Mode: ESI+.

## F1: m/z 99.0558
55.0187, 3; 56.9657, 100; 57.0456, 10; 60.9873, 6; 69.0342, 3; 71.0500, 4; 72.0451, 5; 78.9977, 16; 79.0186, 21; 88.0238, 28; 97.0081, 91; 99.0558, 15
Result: Tentative composition C4H7N2O+. This spectrum alone may not be enough to confirm it. Much of the strong signal is not assigned to this ion. tR 1.6 min.

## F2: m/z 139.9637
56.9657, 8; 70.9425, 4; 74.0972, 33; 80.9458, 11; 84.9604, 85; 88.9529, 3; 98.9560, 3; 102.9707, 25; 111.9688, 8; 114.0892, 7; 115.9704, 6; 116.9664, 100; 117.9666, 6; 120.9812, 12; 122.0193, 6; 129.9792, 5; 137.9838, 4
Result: Likely inorganic or metal-containing ion. tR 1.6 min.

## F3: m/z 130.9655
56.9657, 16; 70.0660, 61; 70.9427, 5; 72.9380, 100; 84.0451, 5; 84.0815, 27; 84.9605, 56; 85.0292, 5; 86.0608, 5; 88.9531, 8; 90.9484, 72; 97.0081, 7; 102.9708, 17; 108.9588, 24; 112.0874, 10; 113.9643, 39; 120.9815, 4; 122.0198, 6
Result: Likely inorganic or metal-containing ion. tR 1.6 min.

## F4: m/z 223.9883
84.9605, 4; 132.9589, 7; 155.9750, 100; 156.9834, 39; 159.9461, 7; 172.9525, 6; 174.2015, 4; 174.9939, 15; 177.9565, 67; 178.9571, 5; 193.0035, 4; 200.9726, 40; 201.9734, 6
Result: Likely inorganic or metal-containing ion. tR 1.6 min.

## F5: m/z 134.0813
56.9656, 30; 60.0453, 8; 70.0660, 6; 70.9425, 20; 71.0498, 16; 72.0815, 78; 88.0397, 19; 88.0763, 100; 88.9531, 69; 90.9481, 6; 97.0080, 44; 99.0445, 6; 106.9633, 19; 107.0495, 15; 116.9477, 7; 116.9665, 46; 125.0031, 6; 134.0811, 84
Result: Ion C5H12NO3+, likely [M+H]+ of C5H11NO3; structure open. tR 1.6 min.

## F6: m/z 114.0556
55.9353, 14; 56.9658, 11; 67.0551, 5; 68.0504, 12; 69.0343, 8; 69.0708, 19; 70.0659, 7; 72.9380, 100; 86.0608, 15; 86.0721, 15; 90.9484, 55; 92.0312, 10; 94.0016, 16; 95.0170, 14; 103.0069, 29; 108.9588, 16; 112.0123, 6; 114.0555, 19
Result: Tentative composition C5H8NO2+. May be an in-source fragment. Much of the strong signal is not assigned to this ion. tR 1.6 min.

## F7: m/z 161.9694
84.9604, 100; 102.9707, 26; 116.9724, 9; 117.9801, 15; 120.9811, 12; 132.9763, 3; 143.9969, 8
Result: Likely inorganic or metal-containing ion. tR 1.6 min.

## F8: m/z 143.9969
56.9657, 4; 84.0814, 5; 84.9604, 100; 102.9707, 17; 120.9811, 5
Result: Likely inorganic or metal-containing ion. tR 1.6 min.

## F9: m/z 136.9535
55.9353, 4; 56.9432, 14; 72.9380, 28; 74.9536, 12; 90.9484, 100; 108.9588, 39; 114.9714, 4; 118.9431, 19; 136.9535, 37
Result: Likely inorganic or metal-containing ion. tR 1.6 min.

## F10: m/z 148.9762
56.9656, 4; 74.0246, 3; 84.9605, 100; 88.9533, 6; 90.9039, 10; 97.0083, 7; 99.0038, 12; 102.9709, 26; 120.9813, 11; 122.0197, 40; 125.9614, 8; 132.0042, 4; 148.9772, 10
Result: Likely inorganic or metal-containing ion. tR 1.6 min.

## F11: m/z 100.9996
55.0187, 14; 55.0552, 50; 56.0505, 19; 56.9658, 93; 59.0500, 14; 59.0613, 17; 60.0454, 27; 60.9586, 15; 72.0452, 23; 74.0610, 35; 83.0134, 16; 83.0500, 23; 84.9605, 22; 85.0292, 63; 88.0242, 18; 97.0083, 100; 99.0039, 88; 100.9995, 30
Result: No annotation. tR 1.6 min.

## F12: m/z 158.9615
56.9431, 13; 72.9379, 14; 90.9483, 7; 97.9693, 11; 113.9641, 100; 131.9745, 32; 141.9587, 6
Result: Likely inorganic or metal-containing ion. tR 1.6 min.

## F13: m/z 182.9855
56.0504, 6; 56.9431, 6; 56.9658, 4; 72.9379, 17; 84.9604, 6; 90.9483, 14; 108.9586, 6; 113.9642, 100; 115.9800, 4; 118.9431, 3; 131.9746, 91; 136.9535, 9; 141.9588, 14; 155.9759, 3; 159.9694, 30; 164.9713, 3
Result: Likely inorganic or metal-containing ion. tR 1.6 min.

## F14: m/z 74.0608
55.0552, 5; 55.9353, 1; 56.0505, 24 C3H6N+ loss of H2O; 56.9431, 5; 56.9657, 35; 57.0344, 24 C3H5O+ loss of NH3; 58.0297, 4 C2H4NO+ loss of CH4; 74.0609, 100 C3H8NO+ (precursor)
Result: Ion C3H8NO+, likely [M+H]+ of C3H7NO; structure open. tR 1.6 min.
Ranked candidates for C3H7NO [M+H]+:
0.25 Aminoacetone, CC(=O)CN
0.04 Propanamide, CCC(N)=O
0.03 3-Aminopropanal, NCCC=O
0.68 something else

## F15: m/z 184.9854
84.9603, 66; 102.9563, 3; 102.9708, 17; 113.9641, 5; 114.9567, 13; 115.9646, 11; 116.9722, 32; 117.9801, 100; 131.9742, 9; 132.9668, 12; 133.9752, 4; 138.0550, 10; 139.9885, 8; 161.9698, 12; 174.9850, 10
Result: Likely inorganic or metal-containing ion. tR 1.6 min.

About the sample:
Organism or sample type: Equus caballus
Health: equine metabolic syndrome (EMS treated group)
Method: dd-MS2 acquisition
Material: blood plasma
Study: Metabolomics Workbench ST000244 - GNPS - Metabolomic Diagnosis in Horse
Repository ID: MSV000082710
